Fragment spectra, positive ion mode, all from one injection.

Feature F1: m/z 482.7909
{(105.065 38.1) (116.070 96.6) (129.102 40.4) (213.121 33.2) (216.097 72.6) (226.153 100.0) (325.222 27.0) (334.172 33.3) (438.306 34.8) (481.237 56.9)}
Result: Fragments with one fitting formula: 116.070 C5H10NO2+, 105.065 C3H9N2O2+. No confident formula. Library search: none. RT 3.8 min.

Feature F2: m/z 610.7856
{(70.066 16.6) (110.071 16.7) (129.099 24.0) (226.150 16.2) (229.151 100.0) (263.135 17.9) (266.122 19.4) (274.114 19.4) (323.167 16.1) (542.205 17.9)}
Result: Fragments with one fitting formula: 110.071 C5H8N3+, 70.066 C4H8N+. No confident formula. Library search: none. RT 3.9 min.

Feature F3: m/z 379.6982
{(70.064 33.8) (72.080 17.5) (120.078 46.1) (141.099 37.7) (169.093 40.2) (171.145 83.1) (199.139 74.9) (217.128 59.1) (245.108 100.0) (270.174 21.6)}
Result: Fragments with one fitting formula: 72.080 C4H10N+, 70.064 C4H8N+. No confident formula. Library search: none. RT 3.9 min.

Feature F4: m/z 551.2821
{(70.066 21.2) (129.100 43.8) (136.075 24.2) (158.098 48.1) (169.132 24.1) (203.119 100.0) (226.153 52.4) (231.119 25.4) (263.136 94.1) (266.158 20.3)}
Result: Fragments with one fitting formula: 70.066 C4H8N+. No confident formula. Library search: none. RT 4.0 min.

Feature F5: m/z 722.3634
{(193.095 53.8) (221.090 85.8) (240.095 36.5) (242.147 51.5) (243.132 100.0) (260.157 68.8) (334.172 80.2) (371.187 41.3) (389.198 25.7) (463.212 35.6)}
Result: No confident formula. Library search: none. RT 4.0 min.

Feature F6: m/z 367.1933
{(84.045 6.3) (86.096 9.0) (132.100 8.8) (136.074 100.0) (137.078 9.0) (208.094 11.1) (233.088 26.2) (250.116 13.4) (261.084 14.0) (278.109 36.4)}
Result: Fragments with one fitting formula: 86.096 C5H12N+, 84.045 C4H6NO+. No confident formula. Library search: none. RT 4.0 min.

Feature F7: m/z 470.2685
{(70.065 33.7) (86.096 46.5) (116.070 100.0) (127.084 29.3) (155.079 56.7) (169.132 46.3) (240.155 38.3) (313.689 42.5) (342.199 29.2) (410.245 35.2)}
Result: Fragments with one fitting formula: 86.096 C5H12N+, 70.065 C4H8N+. No confident formula. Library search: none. RT 4.0 min.

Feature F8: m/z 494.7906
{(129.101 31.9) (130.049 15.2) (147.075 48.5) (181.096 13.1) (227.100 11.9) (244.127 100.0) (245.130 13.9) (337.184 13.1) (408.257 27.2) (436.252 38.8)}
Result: No confident formula. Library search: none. RT 4.0 min.

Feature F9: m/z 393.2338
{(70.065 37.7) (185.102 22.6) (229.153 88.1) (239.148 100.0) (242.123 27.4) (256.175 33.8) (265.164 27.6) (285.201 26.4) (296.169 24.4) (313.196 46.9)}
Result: Fragments with one fitting formula: 70.065 C4H8N+. No confident formula. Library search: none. RT 4.0 min.

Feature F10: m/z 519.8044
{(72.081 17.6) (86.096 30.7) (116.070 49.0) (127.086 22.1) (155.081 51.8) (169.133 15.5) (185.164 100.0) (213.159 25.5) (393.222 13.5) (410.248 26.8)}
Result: Fragments with one fitting formula: 116.070 C5H10NO2+, 86.096 C5H12N+, 72.081 C4H10N+. No confident formula. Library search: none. RT 4.1 min.

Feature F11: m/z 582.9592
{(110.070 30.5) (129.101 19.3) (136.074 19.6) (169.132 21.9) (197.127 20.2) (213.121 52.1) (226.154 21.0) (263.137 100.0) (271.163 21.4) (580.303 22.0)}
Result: No confident formula. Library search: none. RT 4.1 min.

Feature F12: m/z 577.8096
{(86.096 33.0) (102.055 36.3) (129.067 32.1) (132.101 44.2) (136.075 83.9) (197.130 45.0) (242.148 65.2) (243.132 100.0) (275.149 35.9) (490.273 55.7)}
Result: Fragments with one fitting formula: 102.055 C4H8NO2+, 86.096 C5H12N+. No confident formula. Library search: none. RT 4.2 min.

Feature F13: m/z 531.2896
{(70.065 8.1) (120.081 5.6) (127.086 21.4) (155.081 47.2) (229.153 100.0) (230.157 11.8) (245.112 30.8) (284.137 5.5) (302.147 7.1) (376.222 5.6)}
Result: Fragments with one fitting formula: 120.081 C8H10N+, 70.065 C4H8N+. No confident formula. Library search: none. RT 4.2 min.

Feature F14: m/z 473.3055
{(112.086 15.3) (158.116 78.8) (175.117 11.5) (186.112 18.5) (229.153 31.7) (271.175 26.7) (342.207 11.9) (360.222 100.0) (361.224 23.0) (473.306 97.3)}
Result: Fragments with one fitting formula: 112.086 C5H10N3+. No confident formula. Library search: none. RT 4.2 min.

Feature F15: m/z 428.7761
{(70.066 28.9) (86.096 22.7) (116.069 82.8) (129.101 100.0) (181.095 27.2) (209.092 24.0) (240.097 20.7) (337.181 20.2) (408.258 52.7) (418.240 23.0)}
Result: Fragments with one fitting formula: 86.096 C5H12N+, 70.066 C4H8N+. No confident formula. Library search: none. RT 4.2 min.

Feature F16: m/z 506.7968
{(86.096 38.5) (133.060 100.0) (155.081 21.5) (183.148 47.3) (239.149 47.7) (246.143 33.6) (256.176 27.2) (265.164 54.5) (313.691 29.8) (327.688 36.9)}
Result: Fragments with one fitting formula: 86.096 C5H12N+. No confident formula. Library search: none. RT 4.2 min.

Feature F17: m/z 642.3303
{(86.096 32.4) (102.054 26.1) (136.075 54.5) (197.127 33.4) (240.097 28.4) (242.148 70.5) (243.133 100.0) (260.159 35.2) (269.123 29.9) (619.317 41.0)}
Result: Fragments with one fitting formula: 102.054 C4H8NO2+, 86.096 C5H12N+. No confident formula. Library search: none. RT 4.3 min.

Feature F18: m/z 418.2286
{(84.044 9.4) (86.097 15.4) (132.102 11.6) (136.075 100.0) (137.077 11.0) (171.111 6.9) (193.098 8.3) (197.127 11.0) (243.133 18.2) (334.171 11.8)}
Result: Fragments with one fitting formula: 86.097 C5H12N+, 84.044 C4H6NO+. No confident formula. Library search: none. RT 4.3 min.

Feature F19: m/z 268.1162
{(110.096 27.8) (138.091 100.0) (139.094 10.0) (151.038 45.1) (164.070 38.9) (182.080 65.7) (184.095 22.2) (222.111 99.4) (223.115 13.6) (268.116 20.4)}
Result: Neutral losses: CH2O2 to 222.111. Fragments with one fitting formula: 110.096 C7H12N+. No confident formula. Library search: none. RT 4.3 min.

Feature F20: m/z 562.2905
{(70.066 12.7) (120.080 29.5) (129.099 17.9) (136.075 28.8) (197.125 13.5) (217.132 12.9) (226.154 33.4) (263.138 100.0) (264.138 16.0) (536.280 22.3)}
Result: Fragments with one fitting formula: 70.066 C4H8N+. No confident formula. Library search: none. RT 4.3 min.

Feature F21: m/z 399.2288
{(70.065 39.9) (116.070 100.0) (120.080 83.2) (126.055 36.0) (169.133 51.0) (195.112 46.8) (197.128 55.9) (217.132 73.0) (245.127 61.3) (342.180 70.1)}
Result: Best ion formula, uncertain: C23H31N2O4+. A better scan would help confirm this. (p = 0.80). RT 4.3 min.
Candidates for C23H30N2O4 [M+H]+, with the chance of each: Penicolinate B, COC(=O)c1ccc(CCCCCCCCCCc2ccc(C(=O)O)nc2)cn1, p=0.12; not listed, p=0.88
Annotated peaks: 197.128 C10H17N2O2+; 126.055 C6H8NO2+; 116.070 C5H10NO2+; 70.065 C4H8N+

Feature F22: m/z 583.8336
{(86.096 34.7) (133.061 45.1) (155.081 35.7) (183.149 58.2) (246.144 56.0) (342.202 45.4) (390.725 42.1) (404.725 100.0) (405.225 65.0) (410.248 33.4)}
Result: Fragments with one fitting formula: 86.096 C5H12N+. No confident formula. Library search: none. RT 4.3 min.

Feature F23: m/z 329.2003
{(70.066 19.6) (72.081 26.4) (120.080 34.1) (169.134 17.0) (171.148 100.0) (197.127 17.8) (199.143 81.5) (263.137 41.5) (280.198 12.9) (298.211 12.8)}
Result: Fragments with one fitting formula: 120.080 C8H10N+, 72.081 C4H10N+, 70.066 C4H8N+. No confident formula. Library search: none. RT 4.3 min.

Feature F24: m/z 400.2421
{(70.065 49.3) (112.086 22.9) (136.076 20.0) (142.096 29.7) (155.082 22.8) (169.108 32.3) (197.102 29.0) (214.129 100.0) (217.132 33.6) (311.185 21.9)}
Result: Fragments with one fitting formula: 70.065 C4H8N+. No confident formula. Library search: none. RT 4.3 min.

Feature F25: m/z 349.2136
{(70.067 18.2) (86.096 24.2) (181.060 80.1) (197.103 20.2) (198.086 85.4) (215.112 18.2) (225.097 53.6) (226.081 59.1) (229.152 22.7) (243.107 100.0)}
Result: Fragments with one fitting formula: 86.096 C5H12N+. No confident formula. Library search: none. RT 4.3 min.

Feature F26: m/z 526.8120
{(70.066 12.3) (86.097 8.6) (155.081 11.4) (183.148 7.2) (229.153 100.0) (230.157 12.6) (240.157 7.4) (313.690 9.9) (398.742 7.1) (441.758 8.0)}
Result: Fragments with one fitting formula: 86.097 C5H12N+, 70.066 C4H8N+. No confident formula. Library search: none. RT 4.4 min.

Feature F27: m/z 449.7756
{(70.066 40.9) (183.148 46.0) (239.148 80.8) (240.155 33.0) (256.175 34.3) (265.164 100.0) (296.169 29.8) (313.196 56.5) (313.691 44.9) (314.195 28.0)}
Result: Fragments with one fitting formula: 70.066 C4H8N+. No confident formula. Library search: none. RT 4.4 min.

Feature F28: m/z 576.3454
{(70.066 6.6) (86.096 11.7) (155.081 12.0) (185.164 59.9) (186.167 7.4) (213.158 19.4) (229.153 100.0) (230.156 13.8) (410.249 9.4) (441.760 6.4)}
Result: Fragments with one fitting formula: 86.096 C5H12N+, 70.066 C4H8N+. No confident formula. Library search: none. RT 4.4 min.

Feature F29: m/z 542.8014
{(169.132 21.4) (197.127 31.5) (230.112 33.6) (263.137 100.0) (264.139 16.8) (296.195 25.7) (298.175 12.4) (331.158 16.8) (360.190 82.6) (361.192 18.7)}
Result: No confident formula. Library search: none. RT 4.4 min.

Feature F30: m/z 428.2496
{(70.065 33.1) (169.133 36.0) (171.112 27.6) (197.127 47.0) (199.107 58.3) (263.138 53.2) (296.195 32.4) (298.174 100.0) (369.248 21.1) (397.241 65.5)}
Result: Fragments with one fitting formula: 70.065 C4H8N+. No confident formula. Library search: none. RT 4.5 min.

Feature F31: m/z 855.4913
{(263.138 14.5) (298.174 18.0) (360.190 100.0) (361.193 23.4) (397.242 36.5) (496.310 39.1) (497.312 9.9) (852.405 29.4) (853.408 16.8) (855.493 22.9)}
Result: [M+H]+ of C43H66N8O10; a weak lead is CC(C)C(NC(=O)C(NC(=O)C1CCCN1C(=O)C(N)C(C)O)C(C)C)C(=O)NC(C(=O)N1CCCC1C(=O)N1CCCC1C(=O)NC(Cc1ccccc1)C(=O)O)C(C)C or something close to it. Class: Polypeptides. (p = 0.58). RT 4.5 min.
Candidates for C43H66N8O10 [M+H]+, with the chance of each: CC(C)C(NC(=O)C(NC(=O)C1CCCN1C(=O)C(N)C(C)O)C(C)C)C(=O)NC(C(=O)N1CCCC1C(=O)N1CCCC1C(=O)NC(Cc1ccccc1)C(=O)O)C(C)C, p=0.58; not listed, p=0.42
Annotated peaks: 855.493 C43H67N8O10+ precursor; 360.190 C14H26N5O6+

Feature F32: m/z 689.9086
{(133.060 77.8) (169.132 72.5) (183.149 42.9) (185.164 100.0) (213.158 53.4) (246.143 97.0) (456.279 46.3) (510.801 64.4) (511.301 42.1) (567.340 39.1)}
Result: No confident formula. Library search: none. RT 4.5 min.

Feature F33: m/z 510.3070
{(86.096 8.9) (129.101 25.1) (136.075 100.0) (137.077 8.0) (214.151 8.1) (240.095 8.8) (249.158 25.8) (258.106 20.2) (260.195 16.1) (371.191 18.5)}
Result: No confident formula. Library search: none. RT 4.5 min.

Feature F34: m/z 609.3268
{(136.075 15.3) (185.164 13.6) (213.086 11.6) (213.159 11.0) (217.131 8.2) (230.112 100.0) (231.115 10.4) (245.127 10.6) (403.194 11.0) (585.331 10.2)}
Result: Best ion formula, uncertain: C33H45N4O7+. Another ion of the same compound would help confirm this. RT 4.5 min.

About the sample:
Source given for the study: food metagenome
MS platform: maXis
This injection: extract: ethanol-water (19:1); material: Cheese_goat_semi_hard_or_soft; setting: solid material, frozen; method: C18 reverse phase UHPLC, ESI positive, Bruker maXis impact HD
Title: GFOP - Food - Beverage - Data set 1
